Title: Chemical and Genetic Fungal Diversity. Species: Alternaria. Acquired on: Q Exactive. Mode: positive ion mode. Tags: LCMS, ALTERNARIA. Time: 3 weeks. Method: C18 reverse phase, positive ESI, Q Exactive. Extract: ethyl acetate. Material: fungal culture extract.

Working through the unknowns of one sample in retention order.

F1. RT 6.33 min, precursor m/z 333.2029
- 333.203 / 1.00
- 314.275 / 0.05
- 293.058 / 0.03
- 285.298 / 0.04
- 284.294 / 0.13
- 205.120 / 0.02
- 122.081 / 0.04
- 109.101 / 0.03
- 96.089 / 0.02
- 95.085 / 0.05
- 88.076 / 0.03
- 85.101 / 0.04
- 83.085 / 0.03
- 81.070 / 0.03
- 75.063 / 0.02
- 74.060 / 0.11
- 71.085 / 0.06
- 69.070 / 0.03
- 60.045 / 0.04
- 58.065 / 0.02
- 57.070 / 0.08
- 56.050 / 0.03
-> Composition C18H30NaO4+; not identified further. This ion alone may not settle the call.

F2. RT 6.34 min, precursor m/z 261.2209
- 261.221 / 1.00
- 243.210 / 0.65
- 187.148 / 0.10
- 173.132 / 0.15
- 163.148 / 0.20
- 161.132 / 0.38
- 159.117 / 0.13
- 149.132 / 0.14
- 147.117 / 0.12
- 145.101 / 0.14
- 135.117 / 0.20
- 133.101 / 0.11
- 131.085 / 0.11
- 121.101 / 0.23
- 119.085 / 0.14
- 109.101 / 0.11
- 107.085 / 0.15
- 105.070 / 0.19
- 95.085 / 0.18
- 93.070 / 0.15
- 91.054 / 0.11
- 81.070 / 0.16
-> Tentatively the lipid FA 18:3 (C18H30O2, [M+H-H2O]+).

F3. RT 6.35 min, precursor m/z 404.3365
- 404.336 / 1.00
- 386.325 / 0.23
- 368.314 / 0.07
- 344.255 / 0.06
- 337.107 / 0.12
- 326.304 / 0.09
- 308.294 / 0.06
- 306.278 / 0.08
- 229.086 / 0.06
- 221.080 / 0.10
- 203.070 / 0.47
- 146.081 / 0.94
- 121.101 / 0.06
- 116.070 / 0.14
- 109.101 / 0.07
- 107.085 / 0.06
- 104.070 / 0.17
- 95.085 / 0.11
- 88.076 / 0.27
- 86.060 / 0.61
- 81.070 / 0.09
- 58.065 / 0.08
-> C22H46NO5+; most likely C22H45NO5 as [M+H]+. No structure assigned.

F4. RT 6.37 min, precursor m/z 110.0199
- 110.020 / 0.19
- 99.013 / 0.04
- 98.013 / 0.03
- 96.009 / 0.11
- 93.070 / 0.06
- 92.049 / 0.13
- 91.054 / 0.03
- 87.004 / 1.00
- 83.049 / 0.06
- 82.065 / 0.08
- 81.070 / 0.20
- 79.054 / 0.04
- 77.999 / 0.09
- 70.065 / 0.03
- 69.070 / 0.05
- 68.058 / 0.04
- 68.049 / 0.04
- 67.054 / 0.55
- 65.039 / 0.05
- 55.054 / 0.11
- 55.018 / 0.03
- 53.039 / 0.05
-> Probably not a sample metabolite as such: magnesium adduct ion, MgC2H4N3O+. This scan alone may not settle the call.

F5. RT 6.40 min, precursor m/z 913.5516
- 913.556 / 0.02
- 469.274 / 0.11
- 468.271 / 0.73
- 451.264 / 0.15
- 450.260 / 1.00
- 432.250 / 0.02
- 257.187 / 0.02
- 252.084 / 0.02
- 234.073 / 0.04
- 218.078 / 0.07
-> Best ion formula, uncertain: C52H78N2NaO10+.

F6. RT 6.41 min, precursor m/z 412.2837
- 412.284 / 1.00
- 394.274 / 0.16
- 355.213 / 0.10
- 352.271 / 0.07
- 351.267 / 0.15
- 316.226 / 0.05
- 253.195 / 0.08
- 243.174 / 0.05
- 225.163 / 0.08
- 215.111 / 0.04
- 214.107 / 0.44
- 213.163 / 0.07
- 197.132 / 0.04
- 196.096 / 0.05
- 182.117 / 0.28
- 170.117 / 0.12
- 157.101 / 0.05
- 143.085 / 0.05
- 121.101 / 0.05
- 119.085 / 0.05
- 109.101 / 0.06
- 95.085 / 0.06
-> Composition C26H38NO3+; not identified further. This ion alone may not settle the call.

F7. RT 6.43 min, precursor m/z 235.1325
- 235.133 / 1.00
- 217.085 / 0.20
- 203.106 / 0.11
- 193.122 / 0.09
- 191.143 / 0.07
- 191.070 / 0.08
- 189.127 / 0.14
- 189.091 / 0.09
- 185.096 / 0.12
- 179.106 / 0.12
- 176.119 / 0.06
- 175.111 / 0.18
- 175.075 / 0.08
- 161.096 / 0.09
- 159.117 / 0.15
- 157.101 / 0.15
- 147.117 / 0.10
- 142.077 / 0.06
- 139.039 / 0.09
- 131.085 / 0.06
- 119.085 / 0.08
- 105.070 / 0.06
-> C14H19O3+; most likely C14H18O3 as [M+H]+. No structure assigned. Class: Pyrans.
Chance of each structure for C14H18O3 [M+H]+: Phomenin B, CC=C(C)C=C(C)c1cc(OC)c(C)c(=O)o1, p=28% | CC=C(C)C=C(C)c1oc(=O)cc(OC)c1C, p=14% | CCC=C(C)C=Cc1cc(OC)c(C)c(=O)o1, p=4% | something else, p=54%

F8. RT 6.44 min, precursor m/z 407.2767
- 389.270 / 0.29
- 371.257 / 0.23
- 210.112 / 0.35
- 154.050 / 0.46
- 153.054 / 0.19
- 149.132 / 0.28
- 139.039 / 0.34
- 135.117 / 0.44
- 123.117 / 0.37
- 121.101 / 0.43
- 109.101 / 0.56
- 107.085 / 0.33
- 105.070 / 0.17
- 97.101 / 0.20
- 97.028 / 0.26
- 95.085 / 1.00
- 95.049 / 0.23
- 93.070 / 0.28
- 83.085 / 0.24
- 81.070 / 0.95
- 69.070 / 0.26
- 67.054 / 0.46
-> Best ion formula, uncertain: C24H39O5+.
